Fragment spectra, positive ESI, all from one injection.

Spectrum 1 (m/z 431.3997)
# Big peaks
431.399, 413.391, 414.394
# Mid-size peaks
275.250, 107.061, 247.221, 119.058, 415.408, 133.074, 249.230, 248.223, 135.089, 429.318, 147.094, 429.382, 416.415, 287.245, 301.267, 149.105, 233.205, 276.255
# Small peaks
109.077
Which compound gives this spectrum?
Precursor loses H2O to 413.391. Small ions: 109.077 C6H9N2+. Formula: undetermined. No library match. RT = 11.9 min

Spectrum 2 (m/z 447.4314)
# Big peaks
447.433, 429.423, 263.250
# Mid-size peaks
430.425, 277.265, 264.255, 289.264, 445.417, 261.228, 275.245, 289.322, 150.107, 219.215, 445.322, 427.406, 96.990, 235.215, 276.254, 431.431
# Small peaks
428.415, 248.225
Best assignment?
Precursor loses H2O to 429.423. Tentative formulas, best first: C29H55N2O+ (53% of fragment height). The first would be C29H54N2O as [M+H]+. Under C29H55N2O+: fragment formulas: 429.423 C29H53N2+, 289.264 C19H33N2+, 277.265 C18H33N2+, 263.250 C17H31N2+. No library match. RT = 12.4 min

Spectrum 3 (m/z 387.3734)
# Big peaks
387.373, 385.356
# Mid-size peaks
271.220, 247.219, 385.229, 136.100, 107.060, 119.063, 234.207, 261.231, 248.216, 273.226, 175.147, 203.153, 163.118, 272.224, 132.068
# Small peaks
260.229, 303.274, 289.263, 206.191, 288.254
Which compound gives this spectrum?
Small ions: 107.060 C6H7N2+. Tentative formulas, best first: C26H47N2+ (52% of fragment height). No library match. RT = 12.6 min

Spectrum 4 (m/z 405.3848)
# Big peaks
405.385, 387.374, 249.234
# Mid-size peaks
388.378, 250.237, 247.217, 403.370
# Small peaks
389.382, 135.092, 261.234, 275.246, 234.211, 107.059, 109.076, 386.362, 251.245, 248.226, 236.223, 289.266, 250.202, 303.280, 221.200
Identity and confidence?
Precursor loses H2O to 387.374. Small ions: 109.076 C6H9N2+. Formula: undetermined. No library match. RT = 11.2 min

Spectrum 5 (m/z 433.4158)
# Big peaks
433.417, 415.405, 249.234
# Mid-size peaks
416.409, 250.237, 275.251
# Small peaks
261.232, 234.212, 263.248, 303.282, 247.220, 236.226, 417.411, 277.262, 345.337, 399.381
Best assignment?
Best ion formula, uncertain: C28H53N2O+. Confidence 0.60. RT = 12.0 min.
Fragment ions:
433.417 C28H53N2O+ (precursor)
415.405 C28H51N2+ loss of H2O
303.282 C20H35N2+
275.251 C18H31N2+
263.248 C17H31N2+
261.232 C17H29N2+
249.234 C16H29N2+

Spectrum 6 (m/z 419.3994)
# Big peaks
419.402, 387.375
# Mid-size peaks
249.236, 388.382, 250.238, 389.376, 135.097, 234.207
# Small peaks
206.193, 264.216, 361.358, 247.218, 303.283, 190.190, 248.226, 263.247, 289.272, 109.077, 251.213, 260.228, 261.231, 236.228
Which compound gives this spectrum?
Precursor loses CH4O to 387.375. Small ions: 109.077 C6H9N2+. Formula: undetermined. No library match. RT = 12.3 min

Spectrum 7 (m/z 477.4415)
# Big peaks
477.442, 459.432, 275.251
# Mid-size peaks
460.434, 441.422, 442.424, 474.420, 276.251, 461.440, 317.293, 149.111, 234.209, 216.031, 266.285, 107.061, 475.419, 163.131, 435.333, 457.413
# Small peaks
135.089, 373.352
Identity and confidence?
Best ion formula, uncertain: C30H57N2O2+. Confidence 0.78. RT = 11.3 min.
Fragment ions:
477.442 C30H57N2O2+ (precursor)
459.432 C30H55N2O+ loss of H2O
441.422 C30H53N2+ loss of 2 H2O
275.251 C18H31N2+
266.285 C18H36N+
107.061 C6H7N2+

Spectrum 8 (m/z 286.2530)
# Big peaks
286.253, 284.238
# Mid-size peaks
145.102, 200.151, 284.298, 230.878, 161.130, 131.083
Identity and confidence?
Ion formula C20H32N+; adduct and structure open. RT = 11.7 min

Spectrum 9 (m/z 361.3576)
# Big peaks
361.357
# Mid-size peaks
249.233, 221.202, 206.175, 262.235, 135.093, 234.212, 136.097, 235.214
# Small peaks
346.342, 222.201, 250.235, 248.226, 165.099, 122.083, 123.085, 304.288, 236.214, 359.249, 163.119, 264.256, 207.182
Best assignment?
C24H45N2+; most likely C24H44N2 as [M+H]+. No structure assigned. RT = 12.2 min

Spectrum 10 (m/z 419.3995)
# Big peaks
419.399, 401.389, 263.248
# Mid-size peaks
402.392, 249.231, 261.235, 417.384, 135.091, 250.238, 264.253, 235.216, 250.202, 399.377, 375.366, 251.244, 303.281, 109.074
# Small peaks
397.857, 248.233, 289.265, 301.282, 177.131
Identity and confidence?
Best ion formula, uncertain: C27H51N2O+. Confidence 0.60. RT = 11.6 min.
Fragment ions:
419.399 C27H51N2O+ (precursor)
401.389 C27H49N2+ loss of H2O
303.281 C20H35N2+
289.265 C19H33N2+
263.248 C17H31N2+
261.235 C17H29N2+
249.231 C16H29N2+
235.216 C15H27N2+
135.091 C8H11N2+

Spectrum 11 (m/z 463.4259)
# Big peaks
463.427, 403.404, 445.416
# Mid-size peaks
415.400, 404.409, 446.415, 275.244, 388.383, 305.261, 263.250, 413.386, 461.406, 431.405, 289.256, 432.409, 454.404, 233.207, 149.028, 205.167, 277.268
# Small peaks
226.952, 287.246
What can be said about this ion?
Precursor loses H2O to 445.416, C2H4O2 to 403.404. Formula: undetermined. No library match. RT = 11.4 min

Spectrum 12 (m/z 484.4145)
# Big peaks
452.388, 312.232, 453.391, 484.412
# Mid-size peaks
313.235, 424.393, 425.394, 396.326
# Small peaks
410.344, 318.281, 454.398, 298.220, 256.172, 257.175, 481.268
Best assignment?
Best ion formula, uncertain: C32H54NO2+. Confidence 0.80. RT = 11.6 min.
Fragment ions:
484.412 C32H54NO2+ (precursor)
452.388 C31H50NO+ loss of CH4O
424.393 C30H50N+ loss of C2H4O2
410.344 C28H44NO+ loss of C4H10O
396.326 C27H42NO+ loss of C5H12O
318.281 C21H36NO+
312.232 C21H30NO+
256.172 C17H22NO+

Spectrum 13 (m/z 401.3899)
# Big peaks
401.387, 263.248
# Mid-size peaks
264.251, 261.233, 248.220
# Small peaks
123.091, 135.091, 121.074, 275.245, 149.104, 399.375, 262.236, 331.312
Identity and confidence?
Tentative formulas, best first: C27H49N2+ (56% of fragment height). The first would be C27H48N2 as [M+H]+. Under C27H49N2+: assigned ions: 331.312 C22H39N2+, 263.248 C17H31N2+, 261.233 C17H29N2+, 135.091 C8H11N2+, 123.091 C7H11N2+. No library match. RT = 12.8 min

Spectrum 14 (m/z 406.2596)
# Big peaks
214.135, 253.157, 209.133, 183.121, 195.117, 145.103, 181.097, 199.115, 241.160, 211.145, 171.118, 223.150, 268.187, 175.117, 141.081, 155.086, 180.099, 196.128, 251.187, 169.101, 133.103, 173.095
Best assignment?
Best ion formula, uncertain: C23H36NO5+. Confidence 0.61. RT = 11.9 min.
Fragment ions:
251.187 C12H27O5+
241.160 C17H21O+
223.150 C17H19+
209.133 C16H17+
195.117 C15H15+
171.118 C13H15+
169.101 C13H13+
155.086 C12H11+
145.103 C11H13+

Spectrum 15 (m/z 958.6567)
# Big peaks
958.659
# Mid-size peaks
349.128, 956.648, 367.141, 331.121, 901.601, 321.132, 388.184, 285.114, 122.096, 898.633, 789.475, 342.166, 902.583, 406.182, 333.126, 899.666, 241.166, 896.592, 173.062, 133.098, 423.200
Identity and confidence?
Precursor loses C2H4O2 to 898.633. Small ions: 122.096 C8H12N+. Formula: undetermined. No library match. RT = 12.0 min

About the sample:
Organism or sample type: Tunicata
Acquired on: Bruker Maxis qTOF
Preparation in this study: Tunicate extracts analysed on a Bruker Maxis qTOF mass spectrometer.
Material: tunicate extract
Setting: South Africa marine collection
Method: Bruker Maxis qTOF
Project: South African Tunicate Collection
Tags: Tunicates
